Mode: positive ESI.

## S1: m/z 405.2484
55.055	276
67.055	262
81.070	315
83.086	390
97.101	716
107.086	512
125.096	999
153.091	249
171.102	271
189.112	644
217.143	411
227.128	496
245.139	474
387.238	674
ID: Best ion formula, uncertain: C20H37O8+. Observed at 3.9 min.
Peaks: m/z 55.055 C4H7+ | m/z 67.055 C5H7+ | m/z 81.070 C6H9+ | m/z 83.086 C6H11+ | m/z 97.101 C7H13+ | m/z 107.086 C8H11+ | m/z 125.096 C8H13O+ | m/z 153.091 C9H13O2+ | m/z 171.102 C9H15O3+ | m/z 189.112 C9H17O4+ | m/z 217.143 C11H21O4+ (loss of C9H16O4) | m/z 227.128 C12H19O4+ (loss of C8H18O4) | m/z 245.139 C12H21O5+ (loss of C8H16O3) | m/z 387.238 C20H35O7+ (loss of H2O)

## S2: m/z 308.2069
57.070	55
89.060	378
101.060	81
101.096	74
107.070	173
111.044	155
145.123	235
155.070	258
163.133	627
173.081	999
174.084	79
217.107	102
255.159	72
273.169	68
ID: The ion is C14H30NO6+. Observed at 3.9 min.
Peaks: m/z 57.070 C4H9+ | m/z 89.060 C4H9O2+ | m/z 101.060 C5H9O2+ | m/z 101.096 C6H13O+ | m/z 107.070 C4H11O3+ | m/z 111.044 C6H7O2+ (loss of C8H23NO4) | m/z 145.123 C8H17O2+ (loss of C6H13NO4) | m/z 155.070 C8H11O3+ (loss of C6H19NO3) | m/z 163.133 C8H19O3+ (loss of C6H11NO3) | m/z 255.159 C14H23O4+ (loss of 2 H2O + NH3) | m/z 273.169 C14H25O5+ (loss of H2O + NH3)

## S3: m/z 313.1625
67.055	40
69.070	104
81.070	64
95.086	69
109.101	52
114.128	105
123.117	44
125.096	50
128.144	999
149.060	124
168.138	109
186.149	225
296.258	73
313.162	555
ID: The ion is C14H26NaO6+. Another ion of the same compound would help confirm this. Some main peaks are unassigned, so the spectrum may be mixed. Observed at 3.9 min.

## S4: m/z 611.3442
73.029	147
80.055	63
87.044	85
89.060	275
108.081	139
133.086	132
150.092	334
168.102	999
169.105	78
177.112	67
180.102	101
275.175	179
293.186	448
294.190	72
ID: Best ion formula, uncertain: C33H47N4O7+. Observed at 4.0 min.
Peaks: m/z 73.029 C3H5O2+ | m/z 87.044 C4H7O2+ | m/z 108.081 C7H10N+ | m/z 150.092 C9H12NO+ | m/z 168.102 C9H14NO2+ | m/z 180.102 C10H14NO2+ | m/z 275.175 C16H23N2O2+ | m/z 293.186 C16H25N2O3+

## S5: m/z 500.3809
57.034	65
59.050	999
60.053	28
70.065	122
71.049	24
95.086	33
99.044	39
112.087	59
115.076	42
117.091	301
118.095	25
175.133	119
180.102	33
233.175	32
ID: Tentatively PPG (8), CC(O)COC(C)COC(C)COC(C)COC(C)COC(C)COC(C)COC(C)CO (C24H50O9, [M+NH4]+). Observed at 4.0 min.
Structure candidates for C24H50O9 [M+NH4]+, most likely first: 69% PPG (8), CC(O)COC(C)COC(C)COC(C)COC(C)COC(C)COC(C)COC(C)CO | 6% CC(O)COC(C)COC(C)COC(C)COCC(C)OCC(C)OCC(C)OCC(C)O | 25% something else
Peaks: m/z 57.034 C3H5O+ | m/z 59.050 C3H7O+ | m/z 115.076 C6H11O2+ | m/z 117.091 C6H13O2+ | m/z 175.133 C9H19O3+

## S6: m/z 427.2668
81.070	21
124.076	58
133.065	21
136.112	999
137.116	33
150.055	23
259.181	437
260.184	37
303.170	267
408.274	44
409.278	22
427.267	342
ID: The ion is C21H40NaO7+. Another ion of the same compound would help confirm this. Some main peaks are unassigned, so the spectrum may be mixed. Observed at 4.0 min.

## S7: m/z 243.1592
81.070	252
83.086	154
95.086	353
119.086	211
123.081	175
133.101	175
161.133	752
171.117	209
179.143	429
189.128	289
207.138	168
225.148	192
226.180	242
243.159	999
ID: Ion C13H23O4+, likely [M+H]+ of C13H22O4; structure open. Likely class: Fatty Acyls. Observed at 4.0 min.
Peaks: m/z 81.070 C6H9+ (loss of C7H14O4) | m/z 83.086 C6H11+ (loss of C7H12O4) | m/z 95.086 C7H11+ (loss of C6H12O4) | m/z 119.086 C9H11+ (loss of C4H12O4) | m/z 123.081 C8H11O+ (loss of C5H12O3) | m/z 133.101 C10H13+ (loss of C3H10O4) | m/z 161.133 C12H17+ (loss of CH6O4) | m/z 171.117 C13H15+ (loss of H8O4) | m/z 179.143 C12H19O+ (loss of CH2O2 + H2O) | m/z 189.128 C13H17O+ (loss of 3 H2O) | m/z 207.138 C13H19O2+ (loss of 2 H2O) | m/z 225.148 C13H21O3+ (loss of H2O) | m/z 243.159 C13H23O4+ (precursor)

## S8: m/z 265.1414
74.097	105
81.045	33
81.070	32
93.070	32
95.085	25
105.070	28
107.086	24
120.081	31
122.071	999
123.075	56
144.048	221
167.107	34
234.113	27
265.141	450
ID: The ion is C13H22NaO4+. Another ion of the same compound would help confirm this. Observed at 4.0 min.

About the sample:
Organism: Homo sapiens
Acquired on: Q Exactive
Study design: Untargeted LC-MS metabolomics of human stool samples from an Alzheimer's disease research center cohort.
Material: stool
Title: U19 Stanford ADRC Samples
Repository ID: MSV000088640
